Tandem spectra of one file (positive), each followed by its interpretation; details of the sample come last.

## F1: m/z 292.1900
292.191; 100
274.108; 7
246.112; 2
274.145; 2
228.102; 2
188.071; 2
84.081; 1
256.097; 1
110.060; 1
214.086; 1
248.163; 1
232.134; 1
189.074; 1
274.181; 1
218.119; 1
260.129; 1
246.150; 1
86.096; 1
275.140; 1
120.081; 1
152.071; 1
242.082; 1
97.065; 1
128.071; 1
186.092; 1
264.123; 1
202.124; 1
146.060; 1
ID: Ion formula probably C17H26NO3+. Observed at 186 s.

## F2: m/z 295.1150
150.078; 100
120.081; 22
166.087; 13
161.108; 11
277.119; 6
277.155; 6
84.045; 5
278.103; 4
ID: Likely formula C11H14N6O4 ([M+H]+, ion C11H15N6O4+). A better scan would help confirm this. Estimated probability 0.87. Observed at 180 s.
Candidates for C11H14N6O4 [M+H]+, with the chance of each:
  COC(=O)C(NC(=O)Nc1ncnc2nc[nH]c12)C(C)O (in silico): 17%
  none of these: 83%
Peaks:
  84.045: C4H6NO+
  120.081: C8H10N+
  150.078: C6H8N5+

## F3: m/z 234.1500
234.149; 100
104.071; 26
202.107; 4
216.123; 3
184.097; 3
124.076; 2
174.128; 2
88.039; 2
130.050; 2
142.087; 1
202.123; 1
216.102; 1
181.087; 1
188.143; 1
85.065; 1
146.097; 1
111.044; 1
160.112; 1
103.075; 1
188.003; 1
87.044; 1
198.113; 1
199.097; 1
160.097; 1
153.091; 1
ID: Ion formula probably C14H20NO2+. Estimated probability 0.88. Observed at 182 s.
Peaks:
  85.065: C5H9O+
  88.039: C3H6NO2+
  104.071: C4H10NO2+
  111.044: C6H7O2+
  124.076: C7H10NO+
  142.087: C7H12NO2+
  146.097: C10H12N+
  160.112: C11H14N+
  174.128: C12H16N+
  188.143: C13H18N+
  202.123: C13H16NO+
  234.149: C14H20NO2+ (precursor)

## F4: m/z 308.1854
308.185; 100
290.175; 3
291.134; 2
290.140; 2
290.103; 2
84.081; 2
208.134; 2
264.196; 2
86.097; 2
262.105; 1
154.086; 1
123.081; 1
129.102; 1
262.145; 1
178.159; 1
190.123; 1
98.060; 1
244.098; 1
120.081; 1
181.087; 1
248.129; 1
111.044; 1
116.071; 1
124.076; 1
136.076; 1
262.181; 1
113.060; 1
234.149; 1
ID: Ion formula probably C17H26NO4+. Estimated probability 0.81. Observed at 189 s.
Peaks:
  84.081: C5H10N+
  86.097: C5H12N+
  98.060: C5H8NO+
  111.044: C6H7O2+
  113.060: C6H9O2+
  116.071: C5H10NO2+
  120.081: C8H10N+
  123.081: C8H11O+
  124.076: C7H10NO+
  136.076: C8H10NO+
  154.086: C8H12NO2+
  178.159: C12H20N+
  181.087: C10H13O3+
  190.123: C12H16NO+
  208.134: C12H18NO2+
  234.149: C14H20NO2+
  248.129: C14H18NO3+
  262.181: C16H24NO2+
  264.196: C16H26NO2+
  290.175: C17H24NO3+
  308.185: C17H26NO4+ (precursor)

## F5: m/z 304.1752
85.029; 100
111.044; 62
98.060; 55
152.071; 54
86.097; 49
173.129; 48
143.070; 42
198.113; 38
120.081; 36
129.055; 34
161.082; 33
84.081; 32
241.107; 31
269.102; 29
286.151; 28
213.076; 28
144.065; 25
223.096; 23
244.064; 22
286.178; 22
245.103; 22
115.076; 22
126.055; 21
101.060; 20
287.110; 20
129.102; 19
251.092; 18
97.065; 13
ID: Likely formula C14H25NO6 ([M+H]+, ion C14H26NO6+). Estimated probability 0.84. Observed at 188 s.
Peaks:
  84.081: C5H10N+
  85.029: C4H5O2+
  86.097: C5H12N+
  97.065: C6H9O+
  98.060: C5H8NO+
  101.060: C5H9O2+
  111.044: C6H7O2+
  115.076: C6H11O2+
  120.081: C8H10N+
  126.055: C6H8NO2+
  129.055: C6H9O3+
  143.070: C7H11O3+
  144.065: C6H10NO3+
  152.071: C8H10NO2+
  161.082: C7H13O4+
  198.113: C10H16NO3+
  223.096: C12H15O4+
  241.107: C12H17O5+

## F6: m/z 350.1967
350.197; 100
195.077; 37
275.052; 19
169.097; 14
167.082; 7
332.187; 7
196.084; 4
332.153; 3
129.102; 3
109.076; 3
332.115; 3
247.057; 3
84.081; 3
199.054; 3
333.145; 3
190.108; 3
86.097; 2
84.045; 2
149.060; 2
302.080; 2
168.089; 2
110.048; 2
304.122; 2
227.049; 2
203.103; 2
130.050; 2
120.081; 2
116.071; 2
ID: Ion formula probably C19H28NO5+. A better scan would help confirm this. Observed at 181 s.

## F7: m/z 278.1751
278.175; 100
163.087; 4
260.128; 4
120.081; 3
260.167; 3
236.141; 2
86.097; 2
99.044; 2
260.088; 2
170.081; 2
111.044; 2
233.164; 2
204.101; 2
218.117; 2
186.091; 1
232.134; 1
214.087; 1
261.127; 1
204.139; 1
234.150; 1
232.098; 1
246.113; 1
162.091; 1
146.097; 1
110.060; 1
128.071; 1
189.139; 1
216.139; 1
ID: Ion formula probably C16H24NO3+. Estimated probability 0.90. Observed at 178 s.
Peaks:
  86.097: C5H12N+
  99.044: C5H7O2+
  110.060: C6H8NO+
  111.044: C6H7O2+
  120.081: C8H10N+
  128.071: C6H10NO2+
  146.097: C10H12N+
  162.091: C10H12NO+
  170.081: C8H12NO3+
  204.139: C13H18NO+
  216.139: C14H18NO+
  218.117: C13H16NO2+
  232.134: C14H18NO2+
  234.150: C14H20NO2+
  236.141: C14H20O3+•
  278.175: C16H24NO3+ (precursor)

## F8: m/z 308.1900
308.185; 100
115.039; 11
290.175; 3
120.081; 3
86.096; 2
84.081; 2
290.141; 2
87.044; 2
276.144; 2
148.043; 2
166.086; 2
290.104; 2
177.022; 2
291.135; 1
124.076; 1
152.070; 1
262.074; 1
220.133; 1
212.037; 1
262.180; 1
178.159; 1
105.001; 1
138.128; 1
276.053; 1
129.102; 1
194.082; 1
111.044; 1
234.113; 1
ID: Formula candidates: C14H30NO4S+ 0.13. Fragments with one fitting formula: 138.128 C9H16N+, 120.081 C8H10N+, 87.044 C4H7O2+, 86.096 C5H12N+, 84.081 C5H10N+. Observed at 183 s.

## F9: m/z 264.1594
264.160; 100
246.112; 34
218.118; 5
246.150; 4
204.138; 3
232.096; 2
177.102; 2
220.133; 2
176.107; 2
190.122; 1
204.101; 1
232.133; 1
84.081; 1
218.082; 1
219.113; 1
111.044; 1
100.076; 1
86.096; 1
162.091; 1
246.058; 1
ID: The ion is C15H22NO3+. Observed at 178 s.

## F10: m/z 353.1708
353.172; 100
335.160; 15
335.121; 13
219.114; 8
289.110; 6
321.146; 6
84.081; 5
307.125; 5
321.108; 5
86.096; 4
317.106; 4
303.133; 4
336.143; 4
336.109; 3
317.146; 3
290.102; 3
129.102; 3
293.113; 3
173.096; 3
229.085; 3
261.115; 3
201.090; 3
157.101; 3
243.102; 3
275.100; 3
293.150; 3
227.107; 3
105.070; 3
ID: Losses from the precursor: NH3 to 336.143, H2O to 335.160, CH4O to 321.146, C2H4O2 to 293.150. Fragments with one fitting formula: 157.101 C12H13+, 129.102 C6H13N2O+, 105.070 C8H9+, 86.096 C5H12N+, 84.081 C5H10N+. Observed at 188 s.

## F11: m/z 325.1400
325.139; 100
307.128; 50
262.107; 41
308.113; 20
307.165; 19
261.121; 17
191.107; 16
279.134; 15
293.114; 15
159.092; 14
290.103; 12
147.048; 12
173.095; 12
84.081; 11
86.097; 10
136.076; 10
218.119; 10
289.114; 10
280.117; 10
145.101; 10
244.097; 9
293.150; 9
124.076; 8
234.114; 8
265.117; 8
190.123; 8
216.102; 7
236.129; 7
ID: The ion is C15H21N2O6+. Estimated probability 0.99. Observed at 186 s.
Peaks:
  84.081: C5H10N+
  86.097: C5H12N+
  124.076: C7H10NO+
  136.076: C8H10NO+
  145.101: C11H13+
  159.092: C10H11N2+
  173.095: C12H13O+
  190.123: C12H16NO+
  191.107: C12H15O2+
  216.102: C13H14NO2+
  218.119: C13H16NO2+
  236.129: C13H18NO3+
  244.097: C14H14NO3+
  262.107: C14H16NO4+
  279.134: C14H19N2O4+
  290.103: C15H16NO5+
  293.114: C14H17N2O5+
  308.113: C15H18NO6+
  325.139: C15H21N2O6+ (precursor)

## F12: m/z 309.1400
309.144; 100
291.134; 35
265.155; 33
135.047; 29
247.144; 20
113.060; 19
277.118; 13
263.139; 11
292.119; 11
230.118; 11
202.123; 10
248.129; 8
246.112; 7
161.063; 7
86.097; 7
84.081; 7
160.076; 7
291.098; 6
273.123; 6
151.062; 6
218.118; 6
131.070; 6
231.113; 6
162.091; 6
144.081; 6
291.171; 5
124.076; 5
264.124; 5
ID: Probably not a sample metabolite as such: calcium adduct ion, CaC10H27N3O3S+. Estimated probability 0.53. Observed at 184 s.

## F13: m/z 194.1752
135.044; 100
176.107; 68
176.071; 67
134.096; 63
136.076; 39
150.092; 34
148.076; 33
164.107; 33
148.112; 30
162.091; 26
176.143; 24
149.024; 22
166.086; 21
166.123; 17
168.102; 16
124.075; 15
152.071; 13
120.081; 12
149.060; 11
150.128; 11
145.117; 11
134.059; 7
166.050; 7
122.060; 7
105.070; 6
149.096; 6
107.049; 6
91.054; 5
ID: Not annotated. Observed at 188 s.

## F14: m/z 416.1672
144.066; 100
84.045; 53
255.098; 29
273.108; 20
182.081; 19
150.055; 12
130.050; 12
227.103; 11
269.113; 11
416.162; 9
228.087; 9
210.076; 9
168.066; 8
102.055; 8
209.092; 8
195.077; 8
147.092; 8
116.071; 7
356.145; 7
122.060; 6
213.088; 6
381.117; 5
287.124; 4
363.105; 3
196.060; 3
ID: Formula candidates: C17H26N3O9+ 0.87. Top candidate: [M+H]+ of C17H25N3O9. If C17H26N3O9+: fragment formulas: 356.145 C15H22N3O7+, 273.108 C11H17N2O6+, 269.113 C12H17N2O5+, 255.098 C11H15N2O5+, 228.087 C10H14NO5+, 227.103 C10H15N2O4+, 213.088 C9H13N2O4+, 210.076 C10H12NO4+, 209.092 C10H13N2O3+, 195.077 C9H11N2O3+, 182.081 C9H12NO3+, 168.066 C8H10NO3+, 150.055 C8H8NO2+, 147.092 C9H11N2+, 144.066 C6H10NO3+, 130.050 C5H8NO3+, 122.060 C7H8NO+, 116.071 C5H10NO2+, 102.055 C4H8NO2+, 84.045 C4H6NO+. Observed at 183 s.

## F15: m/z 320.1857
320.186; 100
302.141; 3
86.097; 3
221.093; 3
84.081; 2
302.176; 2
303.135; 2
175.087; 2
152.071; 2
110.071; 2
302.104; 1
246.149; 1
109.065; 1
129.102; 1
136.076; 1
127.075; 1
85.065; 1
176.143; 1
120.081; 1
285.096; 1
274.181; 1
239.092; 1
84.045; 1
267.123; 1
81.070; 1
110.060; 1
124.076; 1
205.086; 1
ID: Ion formula probably C18H26NO4+. Estimated probability 0.57. Observed at 186 s.
Candidates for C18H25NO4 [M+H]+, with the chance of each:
  Coronatine, CCC1C=C(C(=O)NC2(C(=O)O)CC2CC)C2CCC(=O)C2C1: 19%
  none of these: 81%
Peaks:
  81.070: C6H9+
  84.045: C4H6NO+
  84.081: C5H10N+
  85.065: C5H9O+
  86.097: C5H12N+
  109.065: C7H9O+
  110.060: C6H8NO+
  120.081: C8H10N+
  124.076: C7H10NO+
  127.075: C7H11O2+
  136.076: C8H10NO+
  152.071: C8H10NO2+
  176.143: C12H18N+
  205.086: C12H13O3+
  246.149: C15H20NO2+
  302.176: C18H24NO3+
  320.186: C18H26NO4+ (precursor)

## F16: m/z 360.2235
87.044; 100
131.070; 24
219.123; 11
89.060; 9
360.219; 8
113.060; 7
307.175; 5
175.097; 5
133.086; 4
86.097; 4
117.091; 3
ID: Ion formula probably C14H34NO9+. This ion alone may not settle the call. Estimated probability 0.83. Observed at 179 s.
Peaks:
  87.044: C4H7O2+
  89.060: C4H9O2+
  113.060: C6H9O2+
  131.070: C6H11O3+
  133.086: C6H13O3+
  175.097: C8H15O4+
  307.175: C14H27O7+
  360.219: C14H34NO9+ (precursor)

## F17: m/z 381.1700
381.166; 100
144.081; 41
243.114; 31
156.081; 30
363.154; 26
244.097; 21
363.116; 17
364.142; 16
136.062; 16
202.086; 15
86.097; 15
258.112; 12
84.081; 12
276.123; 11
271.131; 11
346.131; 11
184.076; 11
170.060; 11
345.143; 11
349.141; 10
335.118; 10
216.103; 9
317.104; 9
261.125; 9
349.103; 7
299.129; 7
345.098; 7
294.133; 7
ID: Probably not a sample metabolite as such: calcium adduct ion, CaC17H29N2O5+. Estimated probability 0.67. Observed at 182 s.

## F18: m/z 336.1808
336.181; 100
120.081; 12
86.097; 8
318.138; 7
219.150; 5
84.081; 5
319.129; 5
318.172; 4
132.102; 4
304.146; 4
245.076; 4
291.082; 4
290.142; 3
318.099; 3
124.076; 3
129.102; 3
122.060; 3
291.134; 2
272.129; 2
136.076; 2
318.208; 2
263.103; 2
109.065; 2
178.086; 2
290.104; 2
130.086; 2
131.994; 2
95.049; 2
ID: Likely formula C18H25NO5 ([M+H]+, ion C18H26NO5+). Observed at 183 s.

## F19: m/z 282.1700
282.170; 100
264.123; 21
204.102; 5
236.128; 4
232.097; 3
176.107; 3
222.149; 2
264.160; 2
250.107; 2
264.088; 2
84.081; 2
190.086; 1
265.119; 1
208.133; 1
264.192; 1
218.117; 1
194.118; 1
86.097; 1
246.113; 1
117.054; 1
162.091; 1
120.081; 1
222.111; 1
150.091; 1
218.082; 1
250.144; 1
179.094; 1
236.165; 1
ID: Likely formula C15H23NO4 ([M+H]+, ion C15H24NO4+). Observed at 180 s.

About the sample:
Source given for the study: environmental samples
Acquired on: Q Exactive
Study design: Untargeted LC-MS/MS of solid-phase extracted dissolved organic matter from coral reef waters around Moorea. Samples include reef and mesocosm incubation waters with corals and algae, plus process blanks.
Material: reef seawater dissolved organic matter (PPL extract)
Setting: coral reef, Moorea
Extract: solid-phase extraction (PPL)
Title: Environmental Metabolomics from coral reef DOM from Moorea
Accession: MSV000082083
